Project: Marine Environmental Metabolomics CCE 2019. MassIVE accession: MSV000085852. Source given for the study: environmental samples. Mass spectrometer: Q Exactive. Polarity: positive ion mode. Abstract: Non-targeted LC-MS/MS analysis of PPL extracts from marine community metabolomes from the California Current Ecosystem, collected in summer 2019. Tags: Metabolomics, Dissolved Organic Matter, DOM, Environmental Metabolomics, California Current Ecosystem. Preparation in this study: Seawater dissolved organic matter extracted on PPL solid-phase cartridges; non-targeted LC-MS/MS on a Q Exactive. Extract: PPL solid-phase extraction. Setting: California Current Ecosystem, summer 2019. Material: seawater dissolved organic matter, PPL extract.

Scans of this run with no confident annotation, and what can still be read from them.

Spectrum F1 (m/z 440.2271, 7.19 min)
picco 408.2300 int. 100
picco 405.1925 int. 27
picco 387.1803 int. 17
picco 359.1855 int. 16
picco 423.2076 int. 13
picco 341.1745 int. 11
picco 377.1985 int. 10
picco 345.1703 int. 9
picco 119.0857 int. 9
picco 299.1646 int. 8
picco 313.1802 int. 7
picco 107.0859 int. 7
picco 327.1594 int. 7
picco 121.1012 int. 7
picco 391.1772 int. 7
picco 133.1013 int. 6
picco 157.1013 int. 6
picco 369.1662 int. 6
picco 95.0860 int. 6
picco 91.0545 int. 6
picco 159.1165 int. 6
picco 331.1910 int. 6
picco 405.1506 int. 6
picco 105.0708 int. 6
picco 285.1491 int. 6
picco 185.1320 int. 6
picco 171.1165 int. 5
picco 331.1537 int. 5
The ion is C22H34NO8+. This scan alone may not settle the call. Much of the strong signal is not assigned to this ion.

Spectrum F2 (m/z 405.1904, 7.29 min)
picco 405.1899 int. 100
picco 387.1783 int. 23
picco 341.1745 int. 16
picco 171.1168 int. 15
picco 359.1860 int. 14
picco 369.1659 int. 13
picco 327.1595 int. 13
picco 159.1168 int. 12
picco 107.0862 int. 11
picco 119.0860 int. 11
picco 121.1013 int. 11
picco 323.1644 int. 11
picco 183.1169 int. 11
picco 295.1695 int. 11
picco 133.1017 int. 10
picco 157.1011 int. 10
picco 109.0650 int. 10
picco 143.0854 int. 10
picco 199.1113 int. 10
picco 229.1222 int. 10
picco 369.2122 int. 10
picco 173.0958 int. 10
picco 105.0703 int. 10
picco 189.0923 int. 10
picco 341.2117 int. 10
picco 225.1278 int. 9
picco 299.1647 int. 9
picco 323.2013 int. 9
C22H29O7+; most likely C22H28O7 as [M+H]+. No structure assigned. (p = 0.86).
Assigned peaks: 105.0703: C8H9+; 107.0862: C8H11+; 109.0650: C7H9O+; 119.0860: C9H11+; 121.1013: C9H13+; 143.0854: C11H11+; 183.1169: C14H15+; 189.0923: C12H13O2+; 225.1278: C16H17O+; 229.1222: C15H17O2+; 295.1695: C20H23O2+; 299.1647: C19H23O3+; 323.1644: C21H23O3+ (loss of CH6O4); 327.1595: C20H23O4+ (loss of C2H6O3); 341.1745: C21H25O4+ (loss of CH2O2 + H2O); 359.1860: C21H27O5+ (loss of CH2O2); 405.1899: precursor

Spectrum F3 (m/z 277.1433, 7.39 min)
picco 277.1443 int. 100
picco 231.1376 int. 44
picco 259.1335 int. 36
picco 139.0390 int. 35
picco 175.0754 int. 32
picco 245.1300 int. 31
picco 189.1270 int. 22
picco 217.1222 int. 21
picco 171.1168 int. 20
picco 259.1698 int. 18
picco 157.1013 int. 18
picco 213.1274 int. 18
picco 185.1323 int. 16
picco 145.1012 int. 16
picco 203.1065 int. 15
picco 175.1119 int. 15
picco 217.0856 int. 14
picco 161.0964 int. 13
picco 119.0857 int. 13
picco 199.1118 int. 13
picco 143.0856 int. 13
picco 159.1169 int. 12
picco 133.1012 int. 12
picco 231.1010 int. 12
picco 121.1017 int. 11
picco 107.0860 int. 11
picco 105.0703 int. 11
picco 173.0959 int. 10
The ion is C16H21O4+. (p = 1.00).
Assigned peaks: 105.0703: C8H9+; 107.0860: C8H11+; 119.0857: C9H11+; 121.1017: C9H13+; 139.0390: C7H7O3+; 143.0856: C11H11+; 161.0964: C11H13O+; 175.0754: C11H11O2+; 175.1119: C12H15O+; 185.1323: C14H17+ (loss of C2H4O4); 189.1270: C13H17O+ (loss of C3H4O3); 199.1118: C14H15O+ (loss of C2H6O3); 203.1065: C13H15O2+ (loss of C3H6O2); 213.1274: C15H17O+ (loss of CH2O2 + H2O); 217.0856: C13H13O3+ (loss of C3H8O); 217.1222: C14H17O2+ (loss of C2H4O2); 259.1335: C16H19O3+ (loss of H2O); 277.1443: precursor

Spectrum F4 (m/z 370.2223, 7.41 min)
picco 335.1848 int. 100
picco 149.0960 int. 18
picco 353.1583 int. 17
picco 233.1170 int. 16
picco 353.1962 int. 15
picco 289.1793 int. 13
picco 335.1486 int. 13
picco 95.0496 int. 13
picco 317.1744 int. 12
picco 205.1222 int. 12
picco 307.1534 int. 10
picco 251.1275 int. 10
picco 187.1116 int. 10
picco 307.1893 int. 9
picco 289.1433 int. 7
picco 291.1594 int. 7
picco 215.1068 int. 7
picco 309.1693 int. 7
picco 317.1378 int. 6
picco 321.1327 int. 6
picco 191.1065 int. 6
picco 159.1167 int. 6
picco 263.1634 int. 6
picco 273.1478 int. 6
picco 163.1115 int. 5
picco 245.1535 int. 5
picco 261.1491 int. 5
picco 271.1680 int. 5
C19H32NO6+; most likely C19H28O6 as [M+NH4]+. No structure assigned.

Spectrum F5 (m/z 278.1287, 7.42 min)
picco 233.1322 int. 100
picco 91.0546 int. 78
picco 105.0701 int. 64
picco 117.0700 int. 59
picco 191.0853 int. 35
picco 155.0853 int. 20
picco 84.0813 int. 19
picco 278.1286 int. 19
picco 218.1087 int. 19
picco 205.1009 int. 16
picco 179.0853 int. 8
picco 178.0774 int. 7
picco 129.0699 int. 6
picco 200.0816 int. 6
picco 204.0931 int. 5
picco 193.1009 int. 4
Neutral losses: C2H4O2 to 218.1087. Low-mass fragments fit 129.0699 C10H9+, 117.0700 C9H9+, 105.0701 C8H9+, 91.0546 C7H7+, 84.0813 C5H10N+. No confident formula. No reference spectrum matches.

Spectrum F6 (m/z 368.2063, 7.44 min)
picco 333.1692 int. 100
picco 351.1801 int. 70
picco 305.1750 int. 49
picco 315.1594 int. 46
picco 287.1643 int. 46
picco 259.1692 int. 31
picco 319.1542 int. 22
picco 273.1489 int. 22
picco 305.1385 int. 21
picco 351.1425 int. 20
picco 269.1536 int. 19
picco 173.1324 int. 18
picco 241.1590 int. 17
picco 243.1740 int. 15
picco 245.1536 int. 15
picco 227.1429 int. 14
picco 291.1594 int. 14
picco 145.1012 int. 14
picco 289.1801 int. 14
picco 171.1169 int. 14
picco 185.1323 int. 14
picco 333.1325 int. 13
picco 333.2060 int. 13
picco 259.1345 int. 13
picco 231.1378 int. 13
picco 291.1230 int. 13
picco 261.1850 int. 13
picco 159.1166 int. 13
C19H30NO6+; most likely C19H26O6 as [M+NH4]+. No structure assigned. (p = 0.96).
Assigned peaks: 173.1324: C13H17+; 185.1323: C14H17+; 227.1429: C16H19O+; 231.1378: C15H19O2+; 241.1590: C17H21O+; 243.1740: C17H23O+; 245.1536: C16H21O2+; 259.1345: C16H19O3+; 259.1692: C17H23O2+; 261.1850: C17H25O2+; 269.1536: C18H21O2+ (loss of CH9NO4); 273.1489: C17H21O3+ (loss of C2H9NO3); 287.1643: C18H23O3+ (loss of CH7NO3); 289.1801: C18H25O3+ (loss of CH5NO3); 291.1230: C16H19O5+ (loss of C3H11NO); 291.1594: C17H23O4+ (loss of C2H7NO2); 305.1385: C17H21O5+ (loss of C2H9NO); 305.1750: C18H25O4+ (loss of CH5NO2); 315.1594: C19H23O4+ (loss of 2 H2O + NH3); 319.1542: C18H23O5+ (loss of CH7NO); 351.1801: C19H27O6+ (loss of NH3)

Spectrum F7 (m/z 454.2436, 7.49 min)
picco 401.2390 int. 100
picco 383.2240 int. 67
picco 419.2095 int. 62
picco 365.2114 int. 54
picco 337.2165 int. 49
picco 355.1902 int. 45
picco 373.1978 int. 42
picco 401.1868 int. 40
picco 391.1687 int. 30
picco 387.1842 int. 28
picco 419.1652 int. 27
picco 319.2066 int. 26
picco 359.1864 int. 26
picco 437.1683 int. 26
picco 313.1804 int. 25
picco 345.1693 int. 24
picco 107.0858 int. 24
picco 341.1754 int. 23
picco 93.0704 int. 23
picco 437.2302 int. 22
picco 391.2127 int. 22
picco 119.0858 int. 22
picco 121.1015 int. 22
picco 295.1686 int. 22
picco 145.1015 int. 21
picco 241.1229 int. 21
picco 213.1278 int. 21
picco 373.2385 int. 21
C23H36NO8+; most likely C23H32O8 as [M+NH4]+. No structure assigned.

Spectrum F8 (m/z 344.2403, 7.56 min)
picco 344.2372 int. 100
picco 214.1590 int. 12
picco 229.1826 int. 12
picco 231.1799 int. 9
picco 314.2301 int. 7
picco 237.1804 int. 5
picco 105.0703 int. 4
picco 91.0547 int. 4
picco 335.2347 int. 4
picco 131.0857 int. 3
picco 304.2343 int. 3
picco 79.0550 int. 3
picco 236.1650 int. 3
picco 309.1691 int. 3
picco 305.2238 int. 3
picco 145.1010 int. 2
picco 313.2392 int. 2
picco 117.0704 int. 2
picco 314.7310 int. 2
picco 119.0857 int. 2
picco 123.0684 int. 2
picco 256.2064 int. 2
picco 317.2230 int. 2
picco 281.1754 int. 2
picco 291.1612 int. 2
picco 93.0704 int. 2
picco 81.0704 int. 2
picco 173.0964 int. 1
Neutral losses: CH2O to 314.2301. Low-mass fragments fit 131.0857 C10H11+, 119.0857 C9H11+, 117.0704 C9H9+, 105.0703 C8H9+, 93.0704 C7H9+, 91.0547 C7H7+, 81.0704 C6H9+, 79.0550 C6H7+. No confident formula. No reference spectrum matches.
